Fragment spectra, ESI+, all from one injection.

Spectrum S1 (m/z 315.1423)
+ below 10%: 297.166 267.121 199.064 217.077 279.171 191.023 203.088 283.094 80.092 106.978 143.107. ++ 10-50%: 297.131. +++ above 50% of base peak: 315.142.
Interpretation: Mass differences fit H2O to 297.131. Fragments with one fitting formula: 143.107 C8H15O2+. Observed at 0.9 min.

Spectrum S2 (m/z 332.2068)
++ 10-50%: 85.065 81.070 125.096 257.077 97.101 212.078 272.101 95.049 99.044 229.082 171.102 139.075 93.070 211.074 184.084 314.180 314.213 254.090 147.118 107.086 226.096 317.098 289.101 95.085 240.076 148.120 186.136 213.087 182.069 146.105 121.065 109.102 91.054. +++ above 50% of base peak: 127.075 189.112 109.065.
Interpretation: Ion C16H30NO6+, likely [M+NH4]+ of C16H26O6; structure open. Estimated probability 0.75. Observed at 4.4 min.
Peak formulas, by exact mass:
- 189.112: C9H17O4+
- 171.102: C9H15O3+
- 139.075: C8H11O2+
- 127.075: C7H11O2+
- 121.065: C8H9O+
- 109.102: C8H13+
- 109.065: C7H9O+
- 107.086: C8H11+
- 99.044: C5H7O2+
- 97.101: C7H13+
- 95.085: C7H11+
- 95.049: C6H7O+
- 93.070: C7H9+
- 91.054: C7H7+
- 85.065: C5H9O+
- 81.070: C6H9+

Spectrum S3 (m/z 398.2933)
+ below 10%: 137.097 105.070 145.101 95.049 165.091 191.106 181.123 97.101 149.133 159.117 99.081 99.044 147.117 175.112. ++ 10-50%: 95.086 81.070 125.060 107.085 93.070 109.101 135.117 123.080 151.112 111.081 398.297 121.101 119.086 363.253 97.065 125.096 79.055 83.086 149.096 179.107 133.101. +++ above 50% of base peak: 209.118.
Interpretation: Fragments with one fitting formula: 159.117 C12H15+, 151.112 C10H15O+, 149.133 C11H17+, 137.097 C9H13O+, 135.117 C10H15+, 125.060 C7H9O2+, 119.086 C9H11+, 111.081 C7H11O+, 109.101 C8H13+, 107.085 C8H11+, 105.070 C8H9+, 99.081 C6H11O+, 99.044 C5H7O2+, 97.101 C7H13+, 97.065 C6H9O+, 95.086 C7H11+, 95.049 C6H7O+, 93.070 C7H9+, 83.086 C6H11+, 81.070 C6H9+, 79.055 C6H7+. Observed at 5.7 min.

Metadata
Mass spectrometer: Q Exactive
Sample metadata: run type: blank
Data set: Homechem LCMS data
Accession: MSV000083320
